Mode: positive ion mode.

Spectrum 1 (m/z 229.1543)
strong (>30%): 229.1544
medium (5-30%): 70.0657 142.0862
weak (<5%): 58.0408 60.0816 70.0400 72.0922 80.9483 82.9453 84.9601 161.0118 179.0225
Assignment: Ion formula C11H21N2O3+; adduct and structure open. A better scan would help confirm this. Estimated probability 0.98. Retention time: 24 s.
Fragment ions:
  60.0816 C3H10N+
  70.0657 C4H8N+
  142.0862 C7H12NO2+ (C4H9NO lost)
  229.1544 precursor
Ranked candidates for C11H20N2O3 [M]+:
  Tmap, CC(C(=O)N1CCCC1C(=O)[O-])[N+](C)(C)C (0.30)
  something else (0.70)

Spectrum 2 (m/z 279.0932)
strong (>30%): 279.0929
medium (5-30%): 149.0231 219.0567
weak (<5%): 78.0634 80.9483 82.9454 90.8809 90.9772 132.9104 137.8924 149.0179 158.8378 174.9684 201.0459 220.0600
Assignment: Tentative composition C18H16OP+. Retention time: 24 s.

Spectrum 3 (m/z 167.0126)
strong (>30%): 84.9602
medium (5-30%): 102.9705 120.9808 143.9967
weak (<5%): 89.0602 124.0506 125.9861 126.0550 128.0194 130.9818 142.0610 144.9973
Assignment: Likely calcium adduct ion: CaC5H7N2O2+. Estimated probability 0.89. Retention time: 26 s.

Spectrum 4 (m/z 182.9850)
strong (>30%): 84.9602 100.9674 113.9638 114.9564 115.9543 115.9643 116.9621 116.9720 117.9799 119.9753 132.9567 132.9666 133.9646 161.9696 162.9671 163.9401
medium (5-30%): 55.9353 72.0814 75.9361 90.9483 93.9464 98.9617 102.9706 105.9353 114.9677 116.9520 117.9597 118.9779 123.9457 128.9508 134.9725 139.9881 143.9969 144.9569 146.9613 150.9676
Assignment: Likely inorganic or metal-containing ion. Estimated probability 0.80. Retention time: 27 s.

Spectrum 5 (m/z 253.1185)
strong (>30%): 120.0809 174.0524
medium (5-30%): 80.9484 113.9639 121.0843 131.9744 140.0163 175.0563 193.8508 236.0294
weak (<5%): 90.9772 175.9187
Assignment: Ion formula C12H17N2O4+; adduct and structure open. A better scan would help confirm this. Much of the strong signal is not assigned to this ion. Retention time: 29 s.

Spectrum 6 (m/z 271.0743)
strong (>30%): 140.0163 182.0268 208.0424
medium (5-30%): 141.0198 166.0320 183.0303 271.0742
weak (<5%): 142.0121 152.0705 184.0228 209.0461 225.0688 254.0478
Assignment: Likely 3-(Cystein-S-yl)paracetamol, CC(=O)Nc1ccc(O)c(SCC(N)C(=O)O)c1 (C11H14N2O4S, [M+H]+). Class: Carboxylic acids and derivatives. Estimated probability 0.76. Retention time: 29 s.
Fragment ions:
  140.0163 C6H6NOS+
  166.0320 C8H8NOS+
  182.0268 C8H8NO2S+ (piece *Sc1cc(NC(C)=O)ccc1O)
  208.0424 C10H10NO2S+ (CH5NO2 lost)
  225.0688 C10H13N2O2S+ (CH2O2 lost)
  254.0478 C11H12NO4S+ (NH3 lost)
  271.0742 precursor
Ranked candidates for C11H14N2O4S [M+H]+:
  3-(Cystein-S-yl)paracetamol, CC(=O)Nc1ccc(O)c(SCC(N)C(=O)O)c1 (0.76)
  something else (0.24)

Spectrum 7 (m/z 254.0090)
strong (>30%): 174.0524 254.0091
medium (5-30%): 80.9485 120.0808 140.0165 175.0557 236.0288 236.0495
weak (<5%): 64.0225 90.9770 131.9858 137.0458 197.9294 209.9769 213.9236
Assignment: Likely Paracetamol sulfate, CC(=O)Nc1ccc(OS(=O)(=O)O)cc1 (C8H9NO5S, [M+Na]+). Class: Organic sulfuric acids and derivatives. Another ion of the same compound would help confirm this. Estimated probability 0.85. Retention time: 30 s.
Fragment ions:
  140.0165 C6H6NOS+
  174.0524 C8H9NNaO2+ (SO3 lost)
  254.0091 precursor

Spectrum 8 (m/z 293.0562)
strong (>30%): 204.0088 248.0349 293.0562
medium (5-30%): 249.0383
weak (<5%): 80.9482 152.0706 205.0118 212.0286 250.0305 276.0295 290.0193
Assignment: Likely 3-(Cystein-S-yl)paracetamol, CC(=O)Nc1ccc(O)c(SCC(N)C(=O)O)c1 (C11H14N2O4S, [M+Na]+). Estimated probability 0.74. Retention time: 31 s.
Fragment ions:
  204.0088 C8H7NNaO2S+ (C3H7NO2 lost)
  248.0349 C10H11NNaO3S+ (CH3NO lost)
  276.0295 C11H11NNaO4S+ (NH3 lost)
  293.0562 precursor
Ranked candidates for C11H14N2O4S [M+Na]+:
  3-(Cystein-S-yl)paracetamol, CC(=O)Nc1ccc(O)c(SCC(N)C(=O)O)c1 (0.74)
  something else (0.26)

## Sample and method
Sample origin: Homo sapiens
Mass spectrometer: Q Exactive
Sample: material: blood plasma
Data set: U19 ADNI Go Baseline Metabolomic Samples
